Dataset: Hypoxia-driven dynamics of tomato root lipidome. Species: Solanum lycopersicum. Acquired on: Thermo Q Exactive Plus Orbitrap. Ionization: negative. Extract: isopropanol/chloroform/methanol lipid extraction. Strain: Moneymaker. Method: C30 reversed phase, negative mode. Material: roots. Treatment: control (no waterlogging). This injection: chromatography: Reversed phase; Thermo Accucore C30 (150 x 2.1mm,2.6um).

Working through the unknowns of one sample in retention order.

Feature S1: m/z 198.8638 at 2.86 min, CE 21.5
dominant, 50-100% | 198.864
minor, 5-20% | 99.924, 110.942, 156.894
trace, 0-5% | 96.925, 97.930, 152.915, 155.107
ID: Reads as inorganic or metal-containing ion. Estimated probability 0.80. The spectrum may be mixed.

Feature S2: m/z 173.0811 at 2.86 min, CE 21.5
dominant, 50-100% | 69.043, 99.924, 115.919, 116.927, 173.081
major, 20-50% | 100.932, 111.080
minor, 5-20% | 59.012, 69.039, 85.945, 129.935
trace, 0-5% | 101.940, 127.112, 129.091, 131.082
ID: Reads as inorganic or metal-containing ion. Estimated probability 0.80.

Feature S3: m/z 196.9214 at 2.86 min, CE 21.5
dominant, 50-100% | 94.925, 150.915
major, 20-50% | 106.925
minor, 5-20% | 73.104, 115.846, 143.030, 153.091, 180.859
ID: Reads as inorganic or metal-containing ion. A better scan would help confirm this. Estimated probability 0.78.

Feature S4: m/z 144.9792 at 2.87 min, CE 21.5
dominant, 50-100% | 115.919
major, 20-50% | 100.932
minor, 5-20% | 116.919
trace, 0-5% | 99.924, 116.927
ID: Reads as inorganic or metal-containing ion. Estimated probability 0.80. The spectrum may be mixed.

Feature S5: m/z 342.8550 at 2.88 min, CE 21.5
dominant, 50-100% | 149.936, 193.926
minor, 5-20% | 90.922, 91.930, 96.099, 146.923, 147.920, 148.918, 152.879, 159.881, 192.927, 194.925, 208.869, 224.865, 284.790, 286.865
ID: Reads as inorganic or metal-containing ion. Estimated probability 0.80.

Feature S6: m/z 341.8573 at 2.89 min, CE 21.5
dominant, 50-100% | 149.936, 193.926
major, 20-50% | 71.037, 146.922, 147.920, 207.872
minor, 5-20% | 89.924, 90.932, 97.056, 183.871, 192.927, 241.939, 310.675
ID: Reads as inorganic or metal-containing ion. Estimated probability 0.80.

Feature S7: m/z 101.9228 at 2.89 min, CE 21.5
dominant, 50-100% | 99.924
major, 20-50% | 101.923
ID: Reads as inorganic or metal-containing ion. A better scan would help confirm this. Estimated probability 0.78. The spectrum may be mixed.

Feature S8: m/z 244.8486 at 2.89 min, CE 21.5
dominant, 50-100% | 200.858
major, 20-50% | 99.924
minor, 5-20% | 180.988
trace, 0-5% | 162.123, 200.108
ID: Reads as inorganic or metal-containing ion. A better scan would help confirm this. Estimated probability 0.78.

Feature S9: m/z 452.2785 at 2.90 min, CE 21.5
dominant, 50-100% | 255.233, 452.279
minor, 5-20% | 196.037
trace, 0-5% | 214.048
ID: Likely the lipid LPE 16:0 (C21H44NO7P, [M-H]-). Estimated probability 0.77.
Peaks: 196.037 = C5H11NO5P-; 255.233 = C16H31O2-; 452.279 = C21H43NO7P- precursor

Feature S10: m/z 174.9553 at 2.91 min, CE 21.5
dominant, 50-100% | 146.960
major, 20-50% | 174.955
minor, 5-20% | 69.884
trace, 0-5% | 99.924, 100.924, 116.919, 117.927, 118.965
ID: Reads as inorganic or metal-containing ion. Estimated probability 0.80.

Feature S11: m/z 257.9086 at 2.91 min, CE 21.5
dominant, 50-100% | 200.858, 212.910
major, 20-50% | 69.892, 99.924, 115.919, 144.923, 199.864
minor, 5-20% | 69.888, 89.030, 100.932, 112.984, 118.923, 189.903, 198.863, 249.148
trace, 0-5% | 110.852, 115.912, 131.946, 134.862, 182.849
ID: Reads as inorganic or metal-containing ion. Estimated probability 0.80.

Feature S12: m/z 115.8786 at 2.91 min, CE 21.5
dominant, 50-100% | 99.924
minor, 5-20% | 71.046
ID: Reads as inorganic or metal-containing ion. A better scan would help confirm this. Estimated probability 0.78. The spectrum may be mixed.

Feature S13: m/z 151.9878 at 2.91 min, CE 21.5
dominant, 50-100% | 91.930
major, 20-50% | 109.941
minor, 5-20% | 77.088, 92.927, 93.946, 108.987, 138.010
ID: Reads as inorganic or metal-containing ion. Estimated probability 0.80.

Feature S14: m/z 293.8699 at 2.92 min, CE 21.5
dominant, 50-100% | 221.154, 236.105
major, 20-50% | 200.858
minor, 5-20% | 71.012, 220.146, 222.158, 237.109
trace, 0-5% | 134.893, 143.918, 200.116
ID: Reads as inorganic or metal-containing ion. A better scan would help confirm this. Estimated probability 0.78. The spectrum may be mixed.

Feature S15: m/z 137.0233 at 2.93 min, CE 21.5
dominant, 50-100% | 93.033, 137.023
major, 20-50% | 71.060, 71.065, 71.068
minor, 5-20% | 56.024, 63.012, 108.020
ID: Neutral losses: CO2 to 93.033. No formula scored well. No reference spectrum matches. The spectrum may be mixed.
